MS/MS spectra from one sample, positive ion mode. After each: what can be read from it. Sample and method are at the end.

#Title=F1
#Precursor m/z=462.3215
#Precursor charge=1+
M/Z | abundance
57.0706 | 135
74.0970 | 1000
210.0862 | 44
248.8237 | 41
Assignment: Ion formula probably C27H44NO5+. Estimated probability 0.72. Eluted at 9.8 min.
Peak formulas, by exact mass: m/z 74.0970 C4H12N+; m/z 57.0706 C4H9+

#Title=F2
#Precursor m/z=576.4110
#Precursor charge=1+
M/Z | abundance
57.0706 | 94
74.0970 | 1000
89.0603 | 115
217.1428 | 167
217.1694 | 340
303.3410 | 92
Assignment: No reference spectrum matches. No formula scored well. Low-mass fragments fit 89.0603 C4H9O2+, 74.0970 C4H12N+. Eluted at 9.6 min.

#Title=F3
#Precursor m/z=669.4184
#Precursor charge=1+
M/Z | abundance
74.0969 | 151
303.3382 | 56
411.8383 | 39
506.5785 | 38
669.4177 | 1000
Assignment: Composition C34H62NaO11+; not identified further. Another ion of the same compound would help confirm this. Eluted at 9.6 min.

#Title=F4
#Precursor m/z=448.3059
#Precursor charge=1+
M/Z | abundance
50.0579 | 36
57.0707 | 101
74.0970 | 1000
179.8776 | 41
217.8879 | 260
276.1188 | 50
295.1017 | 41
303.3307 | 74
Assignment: Composition C26H42NO5+; not identified further. A better scan would help confirm this. Estimated probability 0.91. Eluted at 9.4 min.
Candidates for C26H38O5 [M+NH4]+, with the chance of each: Lupulone C, CC(C)=CCC1(CC=C(C)C)C(=O)C(C(=O)CC(C)C)=C2OC(C(C)(C)O)CC2=C1O (0.12); something else (0.88)
Peak formulas, by exact mass: m/z 74.0970 C4H12N+; m/z 57.0707 C4H9+

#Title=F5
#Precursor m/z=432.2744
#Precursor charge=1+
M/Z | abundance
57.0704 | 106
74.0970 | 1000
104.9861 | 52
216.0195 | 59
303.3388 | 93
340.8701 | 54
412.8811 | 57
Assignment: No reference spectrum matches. No formula scored well. Low-mass fragments fit 74.0970 C4H12N+, 57.0704 C4H9+. Eluted at 9.5 min.

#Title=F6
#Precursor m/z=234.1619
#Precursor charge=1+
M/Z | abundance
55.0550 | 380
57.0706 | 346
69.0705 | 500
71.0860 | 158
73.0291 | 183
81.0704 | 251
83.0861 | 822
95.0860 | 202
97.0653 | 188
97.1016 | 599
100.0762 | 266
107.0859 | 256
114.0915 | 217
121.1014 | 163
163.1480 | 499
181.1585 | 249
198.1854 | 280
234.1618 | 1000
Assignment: Ion formula probably C12H25ClNO+. Estimated probability 0.54. Eluted at 9.4 min.
Candidates for C12H24ClNO [M+H]+, with the chance of each: 12-chlorododecanamide, NC(=O)CCCCCCCCCCCCl (0.37); something else (0.63)
Peak formulas, by exact mass: m/z 234.1618 C12H25ClNO+ (precursor); m/z 198.1854 C12H24NO+ loss of HCl; m/z 121.1014 C9H13+; m/z 114.0915 C6H12NO+; m/z 107.0859 C8H11+; m/z 100.0762 C5H10NO+; m/z 97.1016 C7H13+; m/z 97.0653 C6H9O+; m/z 95.0860 C7H11+; m/z 83.0861 C6H11+; m/z 81.0704 C6H9+; m/z 71.0860 C5H11+; m/z 69.0705 C5H9+; m/z 57.0706 C4H9+; m/z 55.0550 C4H7+

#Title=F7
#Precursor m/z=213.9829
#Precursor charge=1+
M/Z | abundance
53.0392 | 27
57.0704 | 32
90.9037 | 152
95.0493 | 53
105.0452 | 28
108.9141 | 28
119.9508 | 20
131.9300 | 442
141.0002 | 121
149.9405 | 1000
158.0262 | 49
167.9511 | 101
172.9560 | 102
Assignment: Reads as inorganic or metal-containing ion. A better scan would help confirm this. Estimated probability 0.78. Eluted at 9.7 min.

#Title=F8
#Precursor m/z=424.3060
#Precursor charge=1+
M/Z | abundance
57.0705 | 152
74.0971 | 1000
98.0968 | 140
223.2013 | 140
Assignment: Ion formula probably C24H42NO5+. Estimated probability 0.53. Eluted at 9.5 min.
Peak formulas, by exact mass: m/z 98.0968 C6H12N+; m/z 74.0971 C4H12N+; m/z 57.0705 C4H9+

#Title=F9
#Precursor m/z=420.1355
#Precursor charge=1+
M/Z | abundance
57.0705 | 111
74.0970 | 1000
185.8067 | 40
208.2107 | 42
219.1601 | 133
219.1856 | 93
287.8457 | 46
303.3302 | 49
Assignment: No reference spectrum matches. Formula candidates: C17H27ClN3O5S+, score 0.10. Low-mass fragments fit 74.0970 C4H12N+, 57.0705 C4H9+. Eluted at 9.8 min.

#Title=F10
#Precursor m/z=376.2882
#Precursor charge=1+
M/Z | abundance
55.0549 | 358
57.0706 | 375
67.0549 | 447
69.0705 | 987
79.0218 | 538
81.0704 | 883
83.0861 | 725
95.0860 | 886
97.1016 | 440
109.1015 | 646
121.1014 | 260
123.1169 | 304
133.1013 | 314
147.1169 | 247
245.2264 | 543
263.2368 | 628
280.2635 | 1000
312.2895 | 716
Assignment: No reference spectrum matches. Formula candidates: C20H42NO3S+, score 0.68. If right, neutral C20H41NO3S, [M+H]+. Assuming C20H42NO3S+: fragments: 312.2895 C19H38NO2+, 280.2635 C18H34NO+, 263.2368 C18H31O+, 245.2264 C18H29+, 147.1169 C11H15+, 133.1013 C10H13+, 123.1169 C9H15+, 121.1014 C9H13+, 109.1015 C8H13+, 97.1016 C7H13+, 95.0860 C7H11+, 83.0861 C6H11+, 81.0704 C6H9+, 79.0218 C2H7OS+, 69.0705 C5H9+, 67.0549 C5H7+, 57.0706 C4H9+, 55.0549 C4H7+. Eluted at 9.4 min.

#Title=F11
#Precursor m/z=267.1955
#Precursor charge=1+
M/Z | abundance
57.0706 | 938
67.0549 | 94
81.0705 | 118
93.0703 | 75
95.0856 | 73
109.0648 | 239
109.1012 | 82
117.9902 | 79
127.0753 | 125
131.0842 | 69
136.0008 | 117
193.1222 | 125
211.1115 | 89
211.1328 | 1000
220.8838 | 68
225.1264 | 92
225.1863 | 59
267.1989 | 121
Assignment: C16H27O3+; most likely C16H26O3 as [M+H]+. No structure assigned. Estimated probability 0.88. Eluted at 9.5 min.
Peak formulas, by exact mass: m/z 267.1989 C16H27O3+ (precursor); m/z 225.1863 C14H25O2+ loss of C2H2O; m/z 211.1328 C12H19O3+ loss of C4H8; m/z 193.1222 C12H17O2+ loss of C4H10O; m/z 127.0753 C7H11O2+; m/z 109.1012 C8H13+; m/z 109.0648 C7H9O+; m/z 95.0856 C7H11+; m/z 93.0703 C7H9+; m/z 81.0705 C6H9+; m/z 67.0549 C5H7+; m/z 57.0706 C4H9+

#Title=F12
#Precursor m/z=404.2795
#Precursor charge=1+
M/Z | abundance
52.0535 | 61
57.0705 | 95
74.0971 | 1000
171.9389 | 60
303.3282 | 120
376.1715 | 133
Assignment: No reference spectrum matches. Formula candidates: C24H38NO4+, score 0.67. If right, neutral C24H37NO4, [M+H]+. Assuming C24H38NO4+: main product ions: 74.0971 C4H12N+, 57.0705 C4H9+. Eluted at 9.4 min.

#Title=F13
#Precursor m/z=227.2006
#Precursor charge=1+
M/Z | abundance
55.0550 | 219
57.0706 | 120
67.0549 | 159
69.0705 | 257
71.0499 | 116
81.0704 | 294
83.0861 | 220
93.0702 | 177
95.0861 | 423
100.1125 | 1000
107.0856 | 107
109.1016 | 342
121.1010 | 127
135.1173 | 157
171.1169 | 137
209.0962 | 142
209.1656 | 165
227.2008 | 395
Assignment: C14H27O2+; most likely C14H26O2 as [M+H]+. No structure assigned. Estimated probability 0.86. Eluted at 9.6 min.
Peak formulas, by exact mass: m/z 227.2008 C14H27O2+ (precursor); m/z 121.1010 C9H13+; m/z 109.1016 C8H13+; m/z 107.0856 C8H11+; m/z 95.0861 C7H11+; m/z 93.0702 C7H9+; m/z 83.0861 C6H11+; m/z 81.0704 C6H9+; m/z 71.0499 C4H7O+; m/z 69.0705 C5H9+; m/z 67.0549 C5H7+; m/z 57.0706 C4H9+; m/z 55.0550 C4H7+

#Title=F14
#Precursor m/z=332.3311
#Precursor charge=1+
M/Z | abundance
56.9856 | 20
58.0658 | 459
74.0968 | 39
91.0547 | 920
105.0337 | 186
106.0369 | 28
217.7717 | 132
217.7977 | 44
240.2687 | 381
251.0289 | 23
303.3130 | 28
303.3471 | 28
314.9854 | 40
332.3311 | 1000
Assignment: [M]+ of C23H42N; probably Benzyl-dimethyl-tetradecylammonium, CCCCCCCCCCCCCC[N+](C)(C)Cc1ccccc1 or a near isomer. Estimated probability 0.78. Eluted at 9.5 min.
Candidates for C23H42N [M]+, with the chance of each: Benzyl-dimethyl-tetradecylammonium, CCCCCCCCCCCCCC[N+](C)(C)Cc1ccccc1 (0.78); something else (0.22)
Peak formulas, by exact mass: m/z 332.3311 C23H42N+ (precursor); m/z 240.2687 C16H34N+ loss of C7H8; m/z 91.0547 C7H7+; m/z 74.0968 C4H12N+; m/z 58.0658 C3H8N+

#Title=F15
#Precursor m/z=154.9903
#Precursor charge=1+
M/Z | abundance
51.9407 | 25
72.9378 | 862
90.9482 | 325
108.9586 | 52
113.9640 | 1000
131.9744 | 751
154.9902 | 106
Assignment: Reads as inorganic or metal-containing ion. Estimated probability 0.80. Eluted at 9.4 min.

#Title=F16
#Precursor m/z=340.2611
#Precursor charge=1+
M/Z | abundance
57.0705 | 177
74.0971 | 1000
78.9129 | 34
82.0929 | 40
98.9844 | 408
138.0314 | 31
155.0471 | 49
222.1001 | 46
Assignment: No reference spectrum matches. Formula candidates: C21H35NNaO+, score 0.08. Low-mass fragments fit 74.0971 C4H12N+, 57.0705 C4H9+. Eluted at 9.8 min.

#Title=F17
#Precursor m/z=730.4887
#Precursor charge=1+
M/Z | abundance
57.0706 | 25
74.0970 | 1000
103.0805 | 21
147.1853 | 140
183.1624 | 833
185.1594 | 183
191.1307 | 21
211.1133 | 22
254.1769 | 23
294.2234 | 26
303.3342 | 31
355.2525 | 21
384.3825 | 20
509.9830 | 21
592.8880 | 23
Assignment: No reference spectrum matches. Formula candidates: C42H68NO9+, score 0.40. Low-mass fragments fit 74.0970 C4H12N+. Eluted at 9.3 min.

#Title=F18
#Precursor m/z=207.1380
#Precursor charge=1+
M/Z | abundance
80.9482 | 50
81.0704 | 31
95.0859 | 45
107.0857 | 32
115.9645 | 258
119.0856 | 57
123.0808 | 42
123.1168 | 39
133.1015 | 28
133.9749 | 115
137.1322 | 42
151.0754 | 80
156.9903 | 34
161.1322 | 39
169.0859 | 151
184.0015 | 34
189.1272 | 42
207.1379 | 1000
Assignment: Composition C13H19O2+; not identified further. Eluted at 9.7 min.

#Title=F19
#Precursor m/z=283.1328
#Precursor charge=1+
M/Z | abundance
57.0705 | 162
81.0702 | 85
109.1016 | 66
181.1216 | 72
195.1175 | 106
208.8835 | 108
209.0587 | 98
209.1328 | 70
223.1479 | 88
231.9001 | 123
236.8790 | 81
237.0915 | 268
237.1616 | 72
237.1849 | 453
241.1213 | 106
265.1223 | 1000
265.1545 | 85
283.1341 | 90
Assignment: C18H19O3+; most likely C18H18O3 as [M+H]+. No structure assigned. Estimated probability 0.88. Eluted at 9.6 min.
Peak formulas, by exact mass: m/z 283.1341 C18H19O3+ (precursor); m/z 265.1223 C18H17O2+ loss of H2O; m/z 237.0915 C16H13O2+ loss of C2H6O; m/z 209.1328 C16H17+ loss of C2H2O3; m/z 195.1175 C15H15+ loss of C3H4O3; m/z 109.1016 C8H13+; m/z 81.0702 C6H9+; m/z 57.0705 C4H9+

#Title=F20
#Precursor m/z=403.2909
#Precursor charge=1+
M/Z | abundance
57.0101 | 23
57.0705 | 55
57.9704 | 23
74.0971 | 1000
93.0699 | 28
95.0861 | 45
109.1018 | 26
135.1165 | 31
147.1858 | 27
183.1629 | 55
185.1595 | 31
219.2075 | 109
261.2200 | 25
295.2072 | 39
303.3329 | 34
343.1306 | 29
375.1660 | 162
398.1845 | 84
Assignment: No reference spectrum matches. No formula scored well. Low-mass fragments fit 74.0971 C4H12N+, 57.0705 C4H9+. Eluted at 9.5 min.

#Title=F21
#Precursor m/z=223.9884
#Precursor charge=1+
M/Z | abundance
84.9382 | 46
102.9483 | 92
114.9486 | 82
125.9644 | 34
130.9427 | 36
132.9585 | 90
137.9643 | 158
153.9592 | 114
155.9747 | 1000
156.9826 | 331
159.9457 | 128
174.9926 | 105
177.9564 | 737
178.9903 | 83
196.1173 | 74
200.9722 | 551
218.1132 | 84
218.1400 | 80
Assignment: Reads as inorganic or metal-containing ion. Estimated probability 0.80. Eluted at 9.5 min.

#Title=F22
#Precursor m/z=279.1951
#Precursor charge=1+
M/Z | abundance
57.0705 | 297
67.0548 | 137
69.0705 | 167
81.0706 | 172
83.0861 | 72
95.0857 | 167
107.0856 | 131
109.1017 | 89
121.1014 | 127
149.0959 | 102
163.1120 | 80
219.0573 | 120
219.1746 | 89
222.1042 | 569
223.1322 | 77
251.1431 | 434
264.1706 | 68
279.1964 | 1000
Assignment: Composition C17H27O3+; not identified further. Estimated probability 0.91. Eluted at 9.7 min.
Peak formulas, by exact mass: m/z 279.1964 C17H27O3+ (precursor); m/z 219.1746 C15H23O+ loss of C2H4O2; m/z 163.1120 C11H15O+; m/z 149.0959 C10H13O+; m/z 121.1014 C9H13+; m/z 109.1017 C8H13+; m/z 107.0856 C8H11+; m/z 95.0857 C7H11+; m/z 83.0861 C6H11+; m/z 81.0706 C6H9+; m/z 69.0705 C5H9+; m/z 67.0548 C5H7+; m/z 57.0705 C4H9+

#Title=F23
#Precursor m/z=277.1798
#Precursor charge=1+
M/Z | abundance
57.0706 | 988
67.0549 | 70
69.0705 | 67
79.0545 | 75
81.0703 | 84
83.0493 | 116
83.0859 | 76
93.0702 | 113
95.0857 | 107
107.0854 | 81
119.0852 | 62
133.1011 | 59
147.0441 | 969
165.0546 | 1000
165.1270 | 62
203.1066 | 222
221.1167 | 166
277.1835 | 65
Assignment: Tentatively 3,5-Di-tert-butyl-4-hydroxycinnamic acid, (E)-, CC(C)(C)c1cc(C=CC(=O)O)cc(C(C)(C)C)c1O (C17H24O3, [M+H]+). Class: Cinnamic acids and derivatives. Estimated probability 0.67. Eluted at 9.7 min.
Candidates for C17H24O3 [M+H]+, with the chance of each: 3,5-Di-tert-butyl-4-hydroxycinnamic acid, (E)-, CC(C)(C)c1cc(C=CC(=O)O)cc(C(C)(C)C)c1O (0.67); 6,8-ditert-butyl-2-hydroxy-2,3-dihydrochromen-4-one, CC(C)(C)c1cc2c(c(C(C)(C)C)c1)OC(O)CC2=O (0.04); something else (0.29)
Peak formulas, by exact mass: m/z 277.1835 C17H25O3+ (precursor); m/z 203.1066 C13H15O2+ loss of C4H10O; m/z 165.1270 C11H17O+; m/z 165.0546 C9H9O3+; m/z 147.0441 C9H7O2+; m/z 133.1011 C10H13+; m/z 119.0852 C9H11+; m/z 107.0854 C8H11+; m/z 95.0857 C7H11+; m/z 93.0702 C7H9+; m/z 83.0859 C6H11+; m/z 83.0493 C5H7O+; m/z 81.0703 C6H9+; m/z 79.0545 C6H7+; m/z 69.0705 C5H9+; m/z 67.0549 C5H7+; m/z 57.0706 C4H9+

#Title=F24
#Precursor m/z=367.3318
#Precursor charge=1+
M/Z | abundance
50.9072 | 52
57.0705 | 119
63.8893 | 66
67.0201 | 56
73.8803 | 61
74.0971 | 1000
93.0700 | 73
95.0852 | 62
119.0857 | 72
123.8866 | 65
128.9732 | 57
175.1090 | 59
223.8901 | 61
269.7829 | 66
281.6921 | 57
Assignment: Ion formula probably C22H43N2O2+. A better scan would help confirm this. Estimated probability 0.70. Eluted at 9.7 min.
Peak formulas, by exact mass: m/z 119.0857 C9H11+; m/z 95.0852 C7H11+; m/z 93.0700 C7H9+; m/z 74.0971 C4H12N+; m/z 57.0705 C4H9+

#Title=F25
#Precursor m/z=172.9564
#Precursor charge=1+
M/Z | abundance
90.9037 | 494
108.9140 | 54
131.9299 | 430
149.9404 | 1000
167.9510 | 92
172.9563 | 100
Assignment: Reads as inorganic or metal-containing ion. Estimated probability 0.80. Eluted at 9.5 min.

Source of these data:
Source given for the study: environmental samples
Instrument: Q Exactive
Material: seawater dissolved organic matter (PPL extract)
Setting: shipboard incubation experiment
Method: LC-MS/MS positive mode, Q Exactive
Project: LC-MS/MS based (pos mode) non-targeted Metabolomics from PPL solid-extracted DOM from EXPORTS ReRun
Keywords: dom, EXPORTS, Marine Metabolomics
Repository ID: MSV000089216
